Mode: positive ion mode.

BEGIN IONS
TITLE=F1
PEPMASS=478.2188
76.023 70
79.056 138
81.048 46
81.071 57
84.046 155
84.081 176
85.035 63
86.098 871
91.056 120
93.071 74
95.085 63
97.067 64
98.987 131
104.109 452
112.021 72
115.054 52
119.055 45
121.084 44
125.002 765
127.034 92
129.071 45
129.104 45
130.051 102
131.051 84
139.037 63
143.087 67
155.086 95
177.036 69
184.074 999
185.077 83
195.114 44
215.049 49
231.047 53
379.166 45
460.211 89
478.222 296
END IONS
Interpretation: Low-mass fragments fit 104.109 C5H14NO+, 86.098 C5H12N+, 84.081 C5H10N+, 84.046 C4H6NO+, 79.056 C6H7+. Formula candidates: C27H32N3O3S+ (score 0.09, explains 96%). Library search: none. RT 142 s.

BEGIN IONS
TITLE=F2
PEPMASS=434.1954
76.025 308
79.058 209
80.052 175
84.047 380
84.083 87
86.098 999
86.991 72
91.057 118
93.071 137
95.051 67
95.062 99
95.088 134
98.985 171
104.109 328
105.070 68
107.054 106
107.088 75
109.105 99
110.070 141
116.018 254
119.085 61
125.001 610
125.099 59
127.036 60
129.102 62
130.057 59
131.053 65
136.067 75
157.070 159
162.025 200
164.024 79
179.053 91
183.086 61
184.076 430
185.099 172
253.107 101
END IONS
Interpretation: Low-mass fragments fit 107.088 C8H11+, 104.109 C5H14NO+, 95.088 C7H11+, 86.098 C5H12N+, 84.083 C5H10N+, 80.052 C5H6N+. Formula: undetermined. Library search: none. RT 143 s.

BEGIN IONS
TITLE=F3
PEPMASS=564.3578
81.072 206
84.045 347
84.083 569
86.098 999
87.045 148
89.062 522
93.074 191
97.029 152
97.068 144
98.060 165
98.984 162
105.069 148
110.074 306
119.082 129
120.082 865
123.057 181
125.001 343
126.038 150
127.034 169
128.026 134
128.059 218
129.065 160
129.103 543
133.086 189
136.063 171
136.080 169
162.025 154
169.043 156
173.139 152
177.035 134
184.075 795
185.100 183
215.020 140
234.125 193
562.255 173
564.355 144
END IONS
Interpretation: Low-mass fragments fit 89.062 C4H9O2+, 87.045 C4H7O2+, 86.098 C5H12N+, 84.083 C5H10N+, 81.072 C6H9+. Formula: undetermined. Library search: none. RT 142 s.

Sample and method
Sample origin: Mus musculus
Acquired on: maXis
Study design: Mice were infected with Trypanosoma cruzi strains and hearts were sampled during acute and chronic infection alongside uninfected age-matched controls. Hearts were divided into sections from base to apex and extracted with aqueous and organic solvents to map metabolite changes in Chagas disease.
Health: uninfected control
Material: heart tissue
Data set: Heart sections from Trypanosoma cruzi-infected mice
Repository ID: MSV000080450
